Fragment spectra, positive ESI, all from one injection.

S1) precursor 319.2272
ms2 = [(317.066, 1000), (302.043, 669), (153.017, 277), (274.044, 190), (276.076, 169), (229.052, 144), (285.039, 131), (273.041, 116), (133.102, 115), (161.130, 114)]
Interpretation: Best ion formula, uncertain: C20H31O3+. Some main peaks are unassigned, so the spectrum may be mixed. RT = 5.1 min

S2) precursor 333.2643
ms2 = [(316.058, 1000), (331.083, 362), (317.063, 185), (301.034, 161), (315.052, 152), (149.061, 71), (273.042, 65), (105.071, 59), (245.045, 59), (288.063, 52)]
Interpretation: Ion formula C18H37O5+; adduct and structure open. This scan alone may not settle the call. Some main peaks are unassigned, so the spectrum may be mixed. RT = 5.2 min

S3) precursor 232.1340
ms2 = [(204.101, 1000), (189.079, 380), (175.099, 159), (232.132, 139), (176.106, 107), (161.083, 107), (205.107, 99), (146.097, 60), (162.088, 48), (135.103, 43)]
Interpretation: Neutral losses: C2H4 to 204.101. Peaks explained: 204.101 C12H14NO2+, 176.106 C11H14NO+. Ion C14H18NO2+, likely [M+H]+ of C14H17NO2; structure open. Estimated probability 0.71. RT = 5.2 min.
Possible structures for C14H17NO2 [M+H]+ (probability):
- 6-ethoxy-2,2,4-trimethylquinolin-8-one, CCOC1=CC(=O)C2=NC(C)(C)C=C(C)C2=C1 (0.17)
- other (0.83)

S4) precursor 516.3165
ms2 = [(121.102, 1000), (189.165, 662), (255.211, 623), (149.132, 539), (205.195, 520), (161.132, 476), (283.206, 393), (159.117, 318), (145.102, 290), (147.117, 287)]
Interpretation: Best ion formula, uncertain: C26H46NO9+. Estimated probability 0.70. RT = 5.3 min

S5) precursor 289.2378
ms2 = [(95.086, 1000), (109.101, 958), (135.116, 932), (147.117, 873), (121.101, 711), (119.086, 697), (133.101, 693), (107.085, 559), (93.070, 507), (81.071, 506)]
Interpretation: Assigned ions: 147.117 C11H15+, 135.116 C10H15+, 121.101 C9H13+, 119.086 C9H11+, 109.101 C8H13+, 95.086 C7H11+. Ion C16H33O4+, likely [M+H]+ of C16H32O4; structure open. Estimated probability 1.00. RT = 5.3 min.
Possible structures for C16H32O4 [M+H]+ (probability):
- 9,16-dihydroxy-palmitic acid, O=C(O)CCCCCCCC(O)CCCCCCCO (0.06)
- 10,16-dihydroxyhexadecanoic acid, O=C(O)CCCCCCCCC(O)CCCCCCO (0.05)
- 8,16-dihydroxyhexadecanoic acid, O=C(O)CCCCCCC(O)CCCCCCCCO (0.04)
- other (0.85)

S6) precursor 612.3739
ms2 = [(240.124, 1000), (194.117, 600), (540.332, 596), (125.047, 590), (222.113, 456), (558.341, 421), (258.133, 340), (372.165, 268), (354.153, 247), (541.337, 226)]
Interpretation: Neutral losses: 3 H2O to 558.341. Formula candidates: C32H54NO10+ 0.85. If C32H54NO10+: fragment formulas: 240.124 C12H18NO4+, 194.117 C11H16NO2+. RT = 5.4 min

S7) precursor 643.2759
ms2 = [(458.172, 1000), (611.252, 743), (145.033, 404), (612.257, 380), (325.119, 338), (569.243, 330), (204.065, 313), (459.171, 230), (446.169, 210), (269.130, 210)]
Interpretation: Fragments: 611.252 C34H35N4O7+, 458.172 C26H24N3O5+, 325.119 C18H17N2O4+, 204.065 C11H10NO3+. Tentatively Ep-PxB-6, C=CC1=C(C)C(=Cc2[nH]c(C3c4[nH]c(Cc5[nH]c(C=O)c(C)c5CCO)c(C)c4C(=O)C3C(=O)OC)c(CCC(=O)O)c2C)NC1=O (C35H38N4O8, [M+H]+). Class: Tetrapyrroles and derivatives. Estimated probability 0.53. RT = 5.5 min.
Possible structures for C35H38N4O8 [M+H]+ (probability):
- Ep-PxB-6, C=CC1=C(C)C(=Cc2[nH]c(C3c4[nH]c(Cc5[nH]c(C=O)c(C)c5CCO)c(C)c4C(=O)C3C(=O)OC)c(CCC(=O)O)c2C)NC1=O (0.53)
- other (0.47)

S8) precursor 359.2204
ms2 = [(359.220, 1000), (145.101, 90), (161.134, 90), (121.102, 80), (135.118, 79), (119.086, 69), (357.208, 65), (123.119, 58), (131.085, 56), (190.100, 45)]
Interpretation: Main product ions: 145.101 C11H13+, 121.102 C9H13+, 119.086 C9H11+. Best ion formula, uncertain: C20H32NaO4+. Class: Prenol lipids. Estimated probability 0.71. RT = 5.6 min

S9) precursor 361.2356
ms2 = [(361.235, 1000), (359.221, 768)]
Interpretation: Best ion formula, uncertain: C20H34NaO4+. RT = 5.6 min

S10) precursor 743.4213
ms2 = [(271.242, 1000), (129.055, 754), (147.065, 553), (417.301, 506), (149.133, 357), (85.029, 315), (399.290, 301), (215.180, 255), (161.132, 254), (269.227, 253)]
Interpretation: Main product ions: 417.301 C26H41O4+, 271.242 C20H31+, 149.133 C11H17+, 147.065 C6H11O4+, 129.055 C6H9O3+, 85.029 C4H5O2+. Ion C38H63O14+, likely [M+H]+ of C38H62O14; structure open. Class: Prenol lipids. Estimated probability 0.77. RT = 5.7 min

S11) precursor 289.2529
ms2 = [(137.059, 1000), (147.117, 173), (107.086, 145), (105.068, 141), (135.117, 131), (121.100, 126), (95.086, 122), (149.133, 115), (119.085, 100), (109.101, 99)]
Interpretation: Best ion formula, uncertain: C20H33O+. Some main peaks are unassigned, so the spectrum may be mixed. RT = 5.8 min

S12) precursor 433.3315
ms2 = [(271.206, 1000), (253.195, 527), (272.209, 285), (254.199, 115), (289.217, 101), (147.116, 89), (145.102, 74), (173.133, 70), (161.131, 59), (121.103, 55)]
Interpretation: Main product ions: 289.217 C19H29O2+, 271.206 C19H27O+, 147.116 C11H15+. Tentatively Gitogenin, CC1CCC2(OC1)OC1CC3C4CCC5CC(O)C(O)CC5(C)C4CCC3(C)C1C2C or a related isomer (C27H44O4, [M+H]+). Estimated probability 0.51. RT = 5.8 min.
Possible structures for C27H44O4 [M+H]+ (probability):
- Gitogenin, CC1CCC2(OC1)OC1CC3C4CCC5CC(O)C(O)CC5(C)C4CCC3(C)C1C2C (0.22)
- Rockogenin, CC1CCC2(OC1)OC1CC3C4CCC5CC(O)CCC5(C)C4CC(O)C3(C)C1C2C (0.07)
- Chlorogenin, CC1CCC2(OC1)OC1CC3C4CC(O)C5CC(O)CCC5(C)C4CCC3(C)C1C2C (0.05)
- 5beta-spirostan-1beta,3alpha-diol, CC1CCC2(OC1)OC1CC3C4CCC5CC(O)CC(O)C5(C)C4CCC3(C)C1C2C (0.04)
- other (0.62)

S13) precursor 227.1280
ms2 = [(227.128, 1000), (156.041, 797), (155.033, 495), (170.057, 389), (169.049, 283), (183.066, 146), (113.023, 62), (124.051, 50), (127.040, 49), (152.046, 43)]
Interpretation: Main product ions: 183.066 C9H11O4+, 169.049 C8H9O4+, 155.033 C7H7O4+, 113.023 C5H5O3+. [M+H]+ of C12H18O4, probably Allixin, CCCCCc1oc(C)c(OC)c(=O)c1O. Class: Pyrans. Estimated probability 0.73. RT = 5.8 min.
Possible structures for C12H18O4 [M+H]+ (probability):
- Allixin, CCCCCc1oc(C)c(OC)c(=O)c1O (0.73)
- 3-butyl-4,5-dimethoxybenzene-1,2-diol, CCCCc1c(O)c(O)cc(OC)c1OC (0.03)
- other (0.24)

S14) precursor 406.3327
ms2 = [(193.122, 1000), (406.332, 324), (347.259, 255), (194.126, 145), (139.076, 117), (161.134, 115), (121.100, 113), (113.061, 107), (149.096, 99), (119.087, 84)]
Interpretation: Neutral losses: C3H9N to 347.259. Best ion formula, uncertain: C25H44NO3+. Estimated probability 0.89. RT = 6.0 min

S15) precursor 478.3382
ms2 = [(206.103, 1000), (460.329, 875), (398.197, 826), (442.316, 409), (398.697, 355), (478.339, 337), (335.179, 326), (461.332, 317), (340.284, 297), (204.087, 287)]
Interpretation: Neutral losses: 2 H2O to 442.316. Ion formula C24H48NO8+; adduct and structure open. This scan alone may not settle the call. RT = 6.1 min

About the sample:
Source given for the study: food metagenome
Mass spectrometer: maXis
Method: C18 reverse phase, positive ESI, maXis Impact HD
Extract: ethanol-water
Material: food
Study: GFOP - Food - Plate1-26;28
